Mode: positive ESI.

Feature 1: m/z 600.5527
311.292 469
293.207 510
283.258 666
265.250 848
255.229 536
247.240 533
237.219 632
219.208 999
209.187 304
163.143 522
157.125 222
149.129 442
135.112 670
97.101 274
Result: Ion C36H74NO5+, likely [M+NH4]+ of C36H70O5; structure open. Some main peaks are unassigned, so the spectrum may be mixed. Retention 12.3 min.

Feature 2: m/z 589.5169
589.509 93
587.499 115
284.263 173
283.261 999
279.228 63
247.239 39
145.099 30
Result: Ion formula probably C38H69O4+. This ion alone may not settle the call. Retention 12.0 min.
Peak assignments: 283.261 C18H35O2+

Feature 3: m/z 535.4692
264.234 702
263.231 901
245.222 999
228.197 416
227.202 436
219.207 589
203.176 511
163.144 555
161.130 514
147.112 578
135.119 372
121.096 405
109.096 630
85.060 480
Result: Ion formula probably C34H63O4+. Some main peaks are unassigned, so the spectrum may be mixed. Retention 11.8 min.

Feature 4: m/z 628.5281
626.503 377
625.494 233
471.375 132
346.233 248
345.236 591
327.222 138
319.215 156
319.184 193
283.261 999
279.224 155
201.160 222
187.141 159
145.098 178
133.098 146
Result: Unknown. Retention 11.8 min.

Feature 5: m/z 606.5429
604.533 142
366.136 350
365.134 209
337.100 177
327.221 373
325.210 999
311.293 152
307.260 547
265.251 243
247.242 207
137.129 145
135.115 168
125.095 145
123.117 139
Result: Ion formula probably C38H72NO4+. Some main peaks are unassigned, so the spectrum may be mixed. Retention 13.2 min.

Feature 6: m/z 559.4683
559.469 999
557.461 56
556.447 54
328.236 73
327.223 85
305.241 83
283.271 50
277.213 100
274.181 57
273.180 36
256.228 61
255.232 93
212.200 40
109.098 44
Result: Ion formula probably C34H64NaO4+. This ion alone may not settle the call. Retention 12.8 min.

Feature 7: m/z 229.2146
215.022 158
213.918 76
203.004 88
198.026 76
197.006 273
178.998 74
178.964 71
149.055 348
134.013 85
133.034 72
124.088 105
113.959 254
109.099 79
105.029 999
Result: Not annotated. Retention 13.7 min.

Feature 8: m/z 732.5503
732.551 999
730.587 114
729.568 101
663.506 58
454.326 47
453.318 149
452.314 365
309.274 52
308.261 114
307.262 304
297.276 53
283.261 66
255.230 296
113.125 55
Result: Ion formula probably C40H79NO8P+. Retention 12.4 min.
Peak assignments: 732.551 precursor | 454.326 C22H49NO6P+ | 452.314 C22H47NO6P+ | 307.262 C20H35O2+ | 283.261 C18H35O2+ | 255.230 C16H31O2+

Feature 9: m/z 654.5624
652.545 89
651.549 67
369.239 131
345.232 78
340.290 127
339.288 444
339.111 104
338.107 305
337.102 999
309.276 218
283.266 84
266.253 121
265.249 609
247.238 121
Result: Ion formula probably C39H76NO6+. The call may need more than this one scan. Retention 12.2 min.

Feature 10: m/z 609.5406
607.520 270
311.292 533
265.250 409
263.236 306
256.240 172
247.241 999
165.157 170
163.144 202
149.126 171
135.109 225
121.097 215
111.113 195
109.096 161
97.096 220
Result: No confident match or formula. Retention 12.8 min.

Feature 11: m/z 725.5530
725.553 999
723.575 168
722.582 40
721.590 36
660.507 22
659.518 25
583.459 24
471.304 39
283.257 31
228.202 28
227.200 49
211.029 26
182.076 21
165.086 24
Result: Not annotated. Retention 12.2 min.

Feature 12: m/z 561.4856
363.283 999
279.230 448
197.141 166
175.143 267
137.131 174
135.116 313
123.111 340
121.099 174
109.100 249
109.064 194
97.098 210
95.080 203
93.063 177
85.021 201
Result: Ion formula probably C36H65O4+. Some main peaks are unassigned, so the spectrum may be mixed. Retention 12.1 min.

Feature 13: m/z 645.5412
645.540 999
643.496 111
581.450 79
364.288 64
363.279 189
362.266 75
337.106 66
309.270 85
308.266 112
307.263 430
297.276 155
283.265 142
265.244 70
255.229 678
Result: Ion formula probably C41H73O5+. This scan alone may not settle the call. Retention 12.7 min.

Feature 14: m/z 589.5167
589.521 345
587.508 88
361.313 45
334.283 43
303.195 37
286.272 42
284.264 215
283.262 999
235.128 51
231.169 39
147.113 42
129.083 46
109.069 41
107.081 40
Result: Ion formula probably C38H69O4+. Retention 12.7 min.
Peak assignments: 589.521 precursor | 283.262 C18H35O2+

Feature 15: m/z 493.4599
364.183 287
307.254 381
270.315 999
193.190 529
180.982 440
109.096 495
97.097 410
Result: Ion formula probably C32H61O3+. Some main peaks are unassigned, so the spectrum may be mixed. Retention 12.8 min.

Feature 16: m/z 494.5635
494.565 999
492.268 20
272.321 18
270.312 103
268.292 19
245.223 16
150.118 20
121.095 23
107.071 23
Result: Ion formula probably C34H72N+. Retention 12.2 min.

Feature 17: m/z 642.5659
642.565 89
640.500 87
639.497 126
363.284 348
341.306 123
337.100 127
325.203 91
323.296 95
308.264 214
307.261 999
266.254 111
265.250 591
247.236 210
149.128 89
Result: Ion formula probably C38H76NO6+. Retention 12.7 min.

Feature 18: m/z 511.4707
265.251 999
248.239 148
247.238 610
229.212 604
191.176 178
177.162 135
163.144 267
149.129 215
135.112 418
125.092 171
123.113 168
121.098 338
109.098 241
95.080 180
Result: By mass alone: 135.112 C5H15N2O2+. Retention 12.8 min.

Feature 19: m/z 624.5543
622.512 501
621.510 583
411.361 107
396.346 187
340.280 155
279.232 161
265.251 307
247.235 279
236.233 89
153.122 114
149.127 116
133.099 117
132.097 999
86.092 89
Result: Ion formula probably C38H74NO5+. Some main peaks are unassigned, so the spectrum may be mixed. Retention 12.5 min.

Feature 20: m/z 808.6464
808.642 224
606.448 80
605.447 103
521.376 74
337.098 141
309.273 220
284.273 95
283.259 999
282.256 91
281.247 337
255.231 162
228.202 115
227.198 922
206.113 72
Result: The ion is C44H90NO11+. This scan alone may not settle the call. Some main peaks are unassigned, so the spectrum may be mixed. Retention 12.0 min.

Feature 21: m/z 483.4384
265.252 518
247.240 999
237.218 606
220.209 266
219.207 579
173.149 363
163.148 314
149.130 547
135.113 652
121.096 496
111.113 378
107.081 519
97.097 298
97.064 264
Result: Ion C30H59O4+, likely [M+H]+ of C30H58O4; structure open. Some main peaks are unassigned, so the spectrum may be mixed. Retention 12.6 min.

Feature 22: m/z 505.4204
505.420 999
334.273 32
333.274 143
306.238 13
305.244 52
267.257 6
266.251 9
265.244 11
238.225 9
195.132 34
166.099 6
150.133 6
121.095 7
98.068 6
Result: Ion C30H58NaO4+, likely [M+Na]+ of C30H58O4; structure open. This ion alone may not settle the call. Retention 12.6 min.
Peak assignments: 505.420 precursor | 333.274 C20H38NaO2+ | 305.244 C18H34NaO2+

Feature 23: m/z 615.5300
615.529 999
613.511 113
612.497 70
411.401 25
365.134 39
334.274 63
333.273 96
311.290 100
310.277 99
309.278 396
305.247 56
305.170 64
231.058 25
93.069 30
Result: Ion formula probably C38H72NaO4+. Retention 11.7 min.

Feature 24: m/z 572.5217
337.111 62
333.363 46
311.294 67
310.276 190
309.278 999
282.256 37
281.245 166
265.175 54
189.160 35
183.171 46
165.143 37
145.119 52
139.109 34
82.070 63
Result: Ion formula probably C34H70NO5+. Retention 12.8 min.
Peak assignments: 311.294 C20H39O2+ | 309.278 C20H37O2+ | 281.245 C18H33O2+

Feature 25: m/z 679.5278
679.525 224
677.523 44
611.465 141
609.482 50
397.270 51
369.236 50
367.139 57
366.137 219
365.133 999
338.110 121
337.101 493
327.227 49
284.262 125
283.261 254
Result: Ion formula probably C44H71O5+. This ion alone may not settle the call. Retention 11.9 min.

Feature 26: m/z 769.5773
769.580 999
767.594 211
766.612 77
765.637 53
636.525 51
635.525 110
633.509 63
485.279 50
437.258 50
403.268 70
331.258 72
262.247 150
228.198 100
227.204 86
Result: Unassigned. Retention 12.1 min.

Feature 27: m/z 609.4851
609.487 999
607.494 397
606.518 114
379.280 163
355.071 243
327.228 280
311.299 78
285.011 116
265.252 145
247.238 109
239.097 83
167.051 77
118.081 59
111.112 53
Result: Not annotated. Retention 12.3 min.

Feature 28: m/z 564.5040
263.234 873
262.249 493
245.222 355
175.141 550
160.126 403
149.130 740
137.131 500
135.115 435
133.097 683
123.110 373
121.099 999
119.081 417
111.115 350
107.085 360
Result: By mass alone: 119.081 C4H11N2O2+, 107.085 C8H11+. Retention 12.9 min.

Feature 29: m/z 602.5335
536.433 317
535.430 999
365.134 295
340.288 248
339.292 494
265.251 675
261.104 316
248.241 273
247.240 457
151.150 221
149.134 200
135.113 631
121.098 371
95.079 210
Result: Unassigned. Retention 12.2 min.

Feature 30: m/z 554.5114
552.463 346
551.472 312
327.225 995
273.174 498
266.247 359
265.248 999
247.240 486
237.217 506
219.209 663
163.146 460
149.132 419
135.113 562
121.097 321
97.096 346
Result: Ion formula probably C34H68NO4+. Some main peaks are unassigned, so the spectrum may be mixed. Retention 12.8 min.

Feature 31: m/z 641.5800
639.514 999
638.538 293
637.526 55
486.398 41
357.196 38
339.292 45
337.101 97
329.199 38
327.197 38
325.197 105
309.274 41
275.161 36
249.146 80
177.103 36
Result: Ion formula probably C38H77N2O5+. This ion alone may not settle the call. Some main peaks are unassigned, so the spectrum may be mixed. Retention 12.3 min.

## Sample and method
Organism: Homo sapiens
MS platform: maXis
Study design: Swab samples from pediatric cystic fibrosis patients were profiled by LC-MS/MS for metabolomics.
Clinical group: pediatric cystic fibrosis
Method: maXis LC-MS/MS
Project: Pediatric CF samples
Tags: Cystic fibrosis, pediatric
Repository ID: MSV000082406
